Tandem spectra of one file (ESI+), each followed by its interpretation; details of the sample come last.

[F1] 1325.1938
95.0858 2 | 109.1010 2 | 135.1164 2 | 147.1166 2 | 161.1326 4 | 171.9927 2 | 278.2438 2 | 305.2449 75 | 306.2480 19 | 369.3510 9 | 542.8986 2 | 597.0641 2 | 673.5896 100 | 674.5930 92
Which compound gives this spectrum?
Best ion formula, uncertain: C90H156NaO4+. What was isolated is the M+1 isotope of that ion. tR 33.1 min.

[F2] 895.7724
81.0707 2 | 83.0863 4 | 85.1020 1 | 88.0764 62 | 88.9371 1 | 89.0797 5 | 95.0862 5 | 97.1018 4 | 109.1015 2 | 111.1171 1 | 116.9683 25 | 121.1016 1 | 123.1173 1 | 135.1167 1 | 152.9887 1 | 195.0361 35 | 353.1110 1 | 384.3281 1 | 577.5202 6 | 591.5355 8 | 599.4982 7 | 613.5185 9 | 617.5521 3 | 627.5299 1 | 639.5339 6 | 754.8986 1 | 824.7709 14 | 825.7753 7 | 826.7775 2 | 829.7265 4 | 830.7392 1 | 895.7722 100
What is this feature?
Composition C56H104NaO6+; not identified further. This scan alone may not settle the call. Some main peaks are unassigned, so the spectrum may be mixed. tR 33.1 min.

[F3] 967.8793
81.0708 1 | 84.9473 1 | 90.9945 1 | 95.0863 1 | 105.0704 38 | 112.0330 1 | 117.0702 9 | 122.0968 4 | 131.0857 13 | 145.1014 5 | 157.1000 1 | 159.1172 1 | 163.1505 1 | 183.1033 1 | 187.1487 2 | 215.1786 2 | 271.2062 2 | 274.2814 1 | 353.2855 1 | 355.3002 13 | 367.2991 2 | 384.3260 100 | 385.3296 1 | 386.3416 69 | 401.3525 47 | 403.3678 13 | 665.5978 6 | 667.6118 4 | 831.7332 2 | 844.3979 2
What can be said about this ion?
Fragments with one fitting formula: 131.0857 C10H11+, 117.0702 C9H9+, 105.0704 C8H9+. No formula scored well. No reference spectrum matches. tR 33.1 min.

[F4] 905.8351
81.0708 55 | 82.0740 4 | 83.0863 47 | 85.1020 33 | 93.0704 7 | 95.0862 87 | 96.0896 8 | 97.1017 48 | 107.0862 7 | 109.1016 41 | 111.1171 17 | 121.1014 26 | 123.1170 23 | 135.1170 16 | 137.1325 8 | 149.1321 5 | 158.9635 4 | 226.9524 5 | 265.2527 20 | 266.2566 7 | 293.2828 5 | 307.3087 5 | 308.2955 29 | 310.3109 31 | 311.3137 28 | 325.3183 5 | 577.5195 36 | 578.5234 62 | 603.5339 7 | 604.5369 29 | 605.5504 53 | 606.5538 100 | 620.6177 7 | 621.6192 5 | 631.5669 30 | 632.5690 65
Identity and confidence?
Best ion formula, uncertain: C57H110NO6+. What was isolated is the M+1 isotope of that ion. tR 33.1 min.

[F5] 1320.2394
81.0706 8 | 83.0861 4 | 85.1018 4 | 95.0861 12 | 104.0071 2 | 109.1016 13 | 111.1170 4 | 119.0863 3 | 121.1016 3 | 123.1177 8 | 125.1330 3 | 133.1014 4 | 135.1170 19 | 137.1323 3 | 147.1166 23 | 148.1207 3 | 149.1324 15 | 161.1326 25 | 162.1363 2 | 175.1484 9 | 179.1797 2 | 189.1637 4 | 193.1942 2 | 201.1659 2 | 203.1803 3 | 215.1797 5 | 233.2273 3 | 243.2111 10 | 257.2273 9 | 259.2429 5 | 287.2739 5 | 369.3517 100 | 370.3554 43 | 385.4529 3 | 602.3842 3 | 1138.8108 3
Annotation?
Fragments with one fitting formula: 161.1326 C12H17+, 135.1170 C10H15+, 123.1177 C9H15+, 109.1016 C8H13+, 95.0861 C7H11+, 81.0706 C6H9+. No formula scored well. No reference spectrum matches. tR 33.1 min.

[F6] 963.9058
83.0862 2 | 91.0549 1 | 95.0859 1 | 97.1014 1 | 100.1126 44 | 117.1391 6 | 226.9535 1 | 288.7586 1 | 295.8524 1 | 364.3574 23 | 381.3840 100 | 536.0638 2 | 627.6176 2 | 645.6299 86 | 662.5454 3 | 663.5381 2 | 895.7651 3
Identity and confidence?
Fragments with one fitting formula: 117.1391 C6H17N2+, 100.1126 C6H14N+. No formula scored well. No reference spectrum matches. tR 33.1 min.

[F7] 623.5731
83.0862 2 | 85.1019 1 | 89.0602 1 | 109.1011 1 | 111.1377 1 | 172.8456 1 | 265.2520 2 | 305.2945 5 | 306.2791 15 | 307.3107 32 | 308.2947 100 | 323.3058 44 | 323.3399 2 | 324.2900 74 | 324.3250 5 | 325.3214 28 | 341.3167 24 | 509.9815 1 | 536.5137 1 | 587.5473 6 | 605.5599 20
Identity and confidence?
Likely formula C38H74N2O4 ([M+H]+, ion C38H75N2O4+). tR 33.1 min.

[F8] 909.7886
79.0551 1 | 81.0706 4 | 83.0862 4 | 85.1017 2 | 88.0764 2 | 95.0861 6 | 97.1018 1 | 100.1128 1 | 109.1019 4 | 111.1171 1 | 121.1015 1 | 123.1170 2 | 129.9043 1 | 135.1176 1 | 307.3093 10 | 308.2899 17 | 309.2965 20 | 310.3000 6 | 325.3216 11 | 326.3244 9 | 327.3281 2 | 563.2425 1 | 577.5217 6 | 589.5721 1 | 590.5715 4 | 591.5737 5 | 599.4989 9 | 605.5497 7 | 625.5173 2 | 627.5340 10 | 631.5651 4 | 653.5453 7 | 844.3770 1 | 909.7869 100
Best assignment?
Best ion formula, uncertain: C57H106NaO6+. tR 33.1 min.

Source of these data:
Sample origin: Homo sapiens
Mass spectrometer: Exactive (Thermo Scientific)
Preparation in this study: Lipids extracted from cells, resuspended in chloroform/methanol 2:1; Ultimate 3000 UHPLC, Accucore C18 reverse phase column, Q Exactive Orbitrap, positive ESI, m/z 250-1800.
Sample: material: hepatoma cells; strain: HepG2; extract: chloroform/methanol; treatment: palmitate
Project: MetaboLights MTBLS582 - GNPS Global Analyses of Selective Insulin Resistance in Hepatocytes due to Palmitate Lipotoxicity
Keywords: Homo sapiens
Repository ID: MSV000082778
